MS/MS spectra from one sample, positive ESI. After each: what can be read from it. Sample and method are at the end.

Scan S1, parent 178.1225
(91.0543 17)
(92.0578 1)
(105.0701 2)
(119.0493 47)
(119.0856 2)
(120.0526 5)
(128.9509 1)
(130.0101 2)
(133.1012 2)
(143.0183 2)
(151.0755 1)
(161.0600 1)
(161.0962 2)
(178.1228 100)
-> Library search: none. Formula: undetermined. Small ions: 133.1012 C10H13+, 91.0543 C7H7+. Commonly read as 91.0543 (benzyl or tropylium), though other structures fit. RT 375 s.

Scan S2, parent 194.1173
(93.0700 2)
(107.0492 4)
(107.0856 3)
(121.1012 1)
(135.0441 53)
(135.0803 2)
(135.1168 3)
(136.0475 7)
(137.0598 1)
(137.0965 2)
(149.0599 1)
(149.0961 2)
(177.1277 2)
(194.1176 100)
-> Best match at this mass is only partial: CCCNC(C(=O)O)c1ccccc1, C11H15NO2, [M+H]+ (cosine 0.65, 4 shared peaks). Formula: undetermined. Small ions: 107.0856 C8H11+. RT 377 s.

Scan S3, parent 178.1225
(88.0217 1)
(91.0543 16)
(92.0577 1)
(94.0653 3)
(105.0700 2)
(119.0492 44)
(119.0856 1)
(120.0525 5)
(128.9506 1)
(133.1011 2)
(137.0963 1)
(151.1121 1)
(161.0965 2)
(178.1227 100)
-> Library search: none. Formula: undetermined. Small ions: 133.1011 C10H13+, 94.0653 C6H8N+, 91.0543 C7H7+. Commonly read as 91.0543 (benzyl or tropylium), though other structures fit. RT 369 s.

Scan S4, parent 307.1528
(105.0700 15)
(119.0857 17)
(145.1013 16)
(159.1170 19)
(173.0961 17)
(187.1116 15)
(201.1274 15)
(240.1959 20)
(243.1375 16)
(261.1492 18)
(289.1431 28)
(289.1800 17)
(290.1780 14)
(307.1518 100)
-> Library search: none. Formula: undetermined. Small ions: 159.1170 C12H15+, 145.1013 C11H13+, 119.0857 C9H11+, 105.0700 C8H9+. RT 371 s.

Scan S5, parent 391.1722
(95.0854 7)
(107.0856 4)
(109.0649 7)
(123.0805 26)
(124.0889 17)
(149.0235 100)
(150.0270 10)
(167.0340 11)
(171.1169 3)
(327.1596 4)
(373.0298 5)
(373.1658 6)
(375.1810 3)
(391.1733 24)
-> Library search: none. Formula: undetermined. Small ions: 95.0854 C7H11+. RT 370 s.

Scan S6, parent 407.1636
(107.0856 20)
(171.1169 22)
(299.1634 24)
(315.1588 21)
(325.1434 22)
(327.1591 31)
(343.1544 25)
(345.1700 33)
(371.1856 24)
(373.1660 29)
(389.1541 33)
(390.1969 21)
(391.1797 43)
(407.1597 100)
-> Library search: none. Formula: undetermined. Small ions: 171.1169 C13H15+, 107.0856 C8H11+. RT 371 s.

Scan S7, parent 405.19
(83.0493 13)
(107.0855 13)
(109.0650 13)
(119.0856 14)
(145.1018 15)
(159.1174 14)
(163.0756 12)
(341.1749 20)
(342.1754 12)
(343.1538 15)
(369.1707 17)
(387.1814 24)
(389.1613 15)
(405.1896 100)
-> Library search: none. Formula: undetermined. Small ions: 159.1174 C12H15+, 145.1018 C11H13+, 119.0856 C9H11+, 107.0855 C8H11+. RT 379 s.

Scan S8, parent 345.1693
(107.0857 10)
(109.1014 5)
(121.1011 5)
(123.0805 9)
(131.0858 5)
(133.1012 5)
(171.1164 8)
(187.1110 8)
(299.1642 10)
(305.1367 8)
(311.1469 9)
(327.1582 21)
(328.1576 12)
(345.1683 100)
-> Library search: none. Formula: undetermined. Small ions: 133.1012 C10H13+, 131.0858 C10H11+, 121.1011 C9H13+, 109.1014 C8H13+, 107.0857 C8H11+. RT 373 s.

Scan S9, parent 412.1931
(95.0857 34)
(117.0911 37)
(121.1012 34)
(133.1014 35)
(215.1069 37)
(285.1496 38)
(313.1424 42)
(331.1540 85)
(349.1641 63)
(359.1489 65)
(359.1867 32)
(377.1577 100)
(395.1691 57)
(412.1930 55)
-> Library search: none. Formula: undetermined. Small ions: 133.1014 C10H13+, 121.1012 C9H13+, 95.0857 C7H11+. RT 376 s.

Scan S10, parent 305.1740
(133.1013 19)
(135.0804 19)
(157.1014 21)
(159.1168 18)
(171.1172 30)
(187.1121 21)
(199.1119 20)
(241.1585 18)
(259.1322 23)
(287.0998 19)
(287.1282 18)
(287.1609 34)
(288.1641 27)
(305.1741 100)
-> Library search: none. Formula: undetermined. Small ions: 171.1172 C13H15+, 159.1168 C12H15+, 157.1014 C12H13+, 133.1013 C10H13+. RT 373 s.

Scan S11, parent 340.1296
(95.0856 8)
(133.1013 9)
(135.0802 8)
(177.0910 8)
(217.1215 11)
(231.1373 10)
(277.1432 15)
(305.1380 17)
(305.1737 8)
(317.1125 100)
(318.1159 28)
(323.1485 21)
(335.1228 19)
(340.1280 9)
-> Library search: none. Formula: undetermined. Small ions: 133.1013 C10H13+, 95.0856 C7H11+. RT 365 s.

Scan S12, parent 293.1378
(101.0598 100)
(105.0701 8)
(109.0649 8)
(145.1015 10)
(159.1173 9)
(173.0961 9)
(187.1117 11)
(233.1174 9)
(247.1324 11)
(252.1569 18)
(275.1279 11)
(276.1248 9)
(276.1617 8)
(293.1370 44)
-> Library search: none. Formula: undetermined. Small ions: 159.1173 C12H15+, 145.1015 C11H13+, 105.0701 C8H9+. RT 365 s.

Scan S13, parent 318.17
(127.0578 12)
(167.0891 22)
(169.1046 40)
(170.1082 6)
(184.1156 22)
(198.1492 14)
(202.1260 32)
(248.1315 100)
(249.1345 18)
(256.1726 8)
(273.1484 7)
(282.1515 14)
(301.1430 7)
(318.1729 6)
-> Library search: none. Formula: undetermined. RT 373 s.

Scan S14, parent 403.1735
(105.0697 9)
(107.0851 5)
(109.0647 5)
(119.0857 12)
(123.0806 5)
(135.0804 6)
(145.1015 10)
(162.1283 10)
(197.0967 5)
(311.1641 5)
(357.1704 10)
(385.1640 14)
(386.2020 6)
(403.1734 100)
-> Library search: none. Formula: undetermined. Small ions: 162.1283 C11H16N+, 145.1015 C11H13+, 119.0857 C9H11+, 107.0851 C8H11+, 105.0697 C8H9+. RT 374 s.

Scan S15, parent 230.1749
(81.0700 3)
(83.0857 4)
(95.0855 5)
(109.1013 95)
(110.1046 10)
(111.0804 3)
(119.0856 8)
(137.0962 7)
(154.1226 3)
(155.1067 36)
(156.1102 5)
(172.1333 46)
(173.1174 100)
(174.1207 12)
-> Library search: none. Formula: undetermined. Small ions: 109.1013 C8H13+, 95.0855 C7H11+. RT 369 s.

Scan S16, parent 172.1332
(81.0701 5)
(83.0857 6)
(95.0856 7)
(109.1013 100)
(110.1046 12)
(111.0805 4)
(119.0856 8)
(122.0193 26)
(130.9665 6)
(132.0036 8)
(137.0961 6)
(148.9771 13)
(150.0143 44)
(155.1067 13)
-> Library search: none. Formula: undetermined. Small ions: 109.1013 C8H13+, 95.0856 C7H11+, 83.0857 C6H11+, 81.0701 C6H9+. RT 370 s.

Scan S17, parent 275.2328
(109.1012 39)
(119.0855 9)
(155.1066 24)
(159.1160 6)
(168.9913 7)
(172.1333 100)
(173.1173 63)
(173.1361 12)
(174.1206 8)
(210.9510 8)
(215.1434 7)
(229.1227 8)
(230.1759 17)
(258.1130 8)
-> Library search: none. Formula: undetermined. Small ions: 109.1012 C8H13+. RT 368 s.

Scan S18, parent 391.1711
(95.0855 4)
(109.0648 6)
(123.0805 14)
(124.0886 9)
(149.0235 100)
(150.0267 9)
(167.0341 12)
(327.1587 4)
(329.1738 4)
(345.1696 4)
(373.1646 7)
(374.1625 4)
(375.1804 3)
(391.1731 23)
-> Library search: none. Formula: undetermined. RT 364 s.

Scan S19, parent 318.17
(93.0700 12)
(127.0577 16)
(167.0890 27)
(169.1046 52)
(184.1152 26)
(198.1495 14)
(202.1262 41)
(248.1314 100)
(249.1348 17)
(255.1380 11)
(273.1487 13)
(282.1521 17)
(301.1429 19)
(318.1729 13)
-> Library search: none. Formula: undetermined. Small ions: 93.0700 C7H9+. RT 367 s.

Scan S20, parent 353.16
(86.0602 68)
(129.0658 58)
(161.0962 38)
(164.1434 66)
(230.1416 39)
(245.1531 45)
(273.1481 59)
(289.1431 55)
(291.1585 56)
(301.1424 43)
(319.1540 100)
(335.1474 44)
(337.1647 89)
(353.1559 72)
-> Probably not a sample metabolite as such: calcium adduct ion, CaC12H29N2O7+. RT 367 s.

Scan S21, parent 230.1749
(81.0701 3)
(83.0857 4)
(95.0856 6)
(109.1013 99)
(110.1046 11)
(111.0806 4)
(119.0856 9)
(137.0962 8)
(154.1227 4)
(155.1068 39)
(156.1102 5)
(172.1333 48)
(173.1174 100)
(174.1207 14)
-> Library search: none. Formula: undetermined. Small ions: 109.1013 C8H13+, 95.0856 C7H11+. RT 374 s.

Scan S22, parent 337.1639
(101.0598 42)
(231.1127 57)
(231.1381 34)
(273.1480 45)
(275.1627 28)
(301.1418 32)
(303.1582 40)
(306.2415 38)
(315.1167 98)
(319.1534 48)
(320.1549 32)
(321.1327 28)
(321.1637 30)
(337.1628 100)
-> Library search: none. Formula: undetermined. RT 368 s.

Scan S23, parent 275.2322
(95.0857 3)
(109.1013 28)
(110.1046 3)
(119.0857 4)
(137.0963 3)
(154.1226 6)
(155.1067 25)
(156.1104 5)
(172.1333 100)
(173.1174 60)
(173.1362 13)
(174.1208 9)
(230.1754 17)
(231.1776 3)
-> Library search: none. Formula: undetermined. RT 374 s.

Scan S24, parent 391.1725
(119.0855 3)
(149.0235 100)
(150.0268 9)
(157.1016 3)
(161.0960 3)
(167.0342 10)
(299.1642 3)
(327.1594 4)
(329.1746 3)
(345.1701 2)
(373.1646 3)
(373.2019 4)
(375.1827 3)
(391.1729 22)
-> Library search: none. Formula: undetermined. RT 380 s.

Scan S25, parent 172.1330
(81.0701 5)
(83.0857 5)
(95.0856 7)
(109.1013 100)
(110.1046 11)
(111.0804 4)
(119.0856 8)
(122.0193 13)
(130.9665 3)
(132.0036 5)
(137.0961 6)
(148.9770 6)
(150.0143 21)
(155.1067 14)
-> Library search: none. Formula: undetermined. Small ions: 109.1013 C8H13+, 95.0856 C7H11+, 83.0857 C6H11+, 81.0701 C6H9+. RT 376 s.

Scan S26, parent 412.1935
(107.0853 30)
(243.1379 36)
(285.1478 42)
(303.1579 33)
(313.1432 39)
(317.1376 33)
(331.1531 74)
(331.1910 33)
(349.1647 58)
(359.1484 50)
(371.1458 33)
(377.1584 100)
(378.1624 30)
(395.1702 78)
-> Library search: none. Formula: undetermined. Small ions: 107.0853 C8H11+. RT 367 s.

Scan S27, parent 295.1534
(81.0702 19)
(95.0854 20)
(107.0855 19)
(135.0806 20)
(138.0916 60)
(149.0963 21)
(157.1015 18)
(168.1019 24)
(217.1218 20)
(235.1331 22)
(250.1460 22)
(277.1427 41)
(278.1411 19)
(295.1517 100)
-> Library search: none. Formula: undetermined. Small ions: 157.1015 C12H13+, 107.0855 C8H11+, 95.0854 C7H11+, 81.0702 C6H9+. RT 373 s.

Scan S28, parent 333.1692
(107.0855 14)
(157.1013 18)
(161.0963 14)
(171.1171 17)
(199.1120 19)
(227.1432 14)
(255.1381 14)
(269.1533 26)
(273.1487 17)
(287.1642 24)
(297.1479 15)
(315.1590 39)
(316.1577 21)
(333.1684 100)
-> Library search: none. Formula: undetermined. Small ions: 171.1171 C13H15+, 157.1013 C12H13+, 107.0855 C8H11+. RT 368 s.

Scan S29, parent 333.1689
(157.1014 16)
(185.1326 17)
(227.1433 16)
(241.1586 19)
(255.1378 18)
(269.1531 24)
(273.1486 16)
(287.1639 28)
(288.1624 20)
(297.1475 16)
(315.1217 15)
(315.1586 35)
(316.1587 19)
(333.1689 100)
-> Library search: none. Formula: undetermined. Small ions: 157.1014 C12H13+. RT 377 s.

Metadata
Source given for the study: environmental samples
Acquired on: Q Exactive
Preparation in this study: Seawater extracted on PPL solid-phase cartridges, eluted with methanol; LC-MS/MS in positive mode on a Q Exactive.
Extract: PPL solid-phase extraction
Material: seawater dissolved organic matter
Method: positive mode
Data set: Marine DOM Hawaii K-Bay Survey
Repository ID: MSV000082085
